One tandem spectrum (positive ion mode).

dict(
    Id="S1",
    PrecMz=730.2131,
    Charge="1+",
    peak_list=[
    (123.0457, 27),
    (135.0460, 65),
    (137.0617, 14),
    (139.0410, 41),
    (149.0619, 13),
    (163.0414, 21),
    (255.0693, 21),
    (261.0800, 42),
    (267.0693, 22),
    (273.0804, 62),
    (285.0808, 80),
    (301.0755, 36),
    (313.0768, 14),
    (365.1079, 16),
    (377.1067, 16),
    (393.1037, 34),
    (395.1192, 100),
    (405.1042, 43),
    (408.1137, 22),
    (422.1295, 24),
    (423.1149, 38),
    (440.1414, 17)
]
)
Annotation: Tentative composition C38H36NO14+. RT 164 s.
Peak assignments: 440.1414 = C31H20O3+•; 423.1149 = C19H21NO10+•; 422.1295 = C16H24NO12+; 405.1042 = C19H19NO9+•; 395.1192 = C15H23O12+; 393.1037 = C18H19NO9+•; 377.1067 = C15H21O11+; 365.1079 = C14H21O11+; 313.0768 = C10H17O11+; 301.0755 = C9H17O11+; 285.0808 = C9H17O10+; 273.0804 = C8H17O10+

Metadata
Organism: Piper
Acquired on: Orbitrap ID-X
Preparation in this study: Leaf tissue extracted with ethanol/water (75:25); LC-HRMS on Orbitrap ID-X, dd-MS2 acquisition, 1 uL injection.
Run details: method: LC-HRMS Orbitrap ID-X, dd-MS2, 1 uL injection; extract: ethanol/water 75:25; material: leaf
Title: Piper Plants LC-HRMS Screening
Accession: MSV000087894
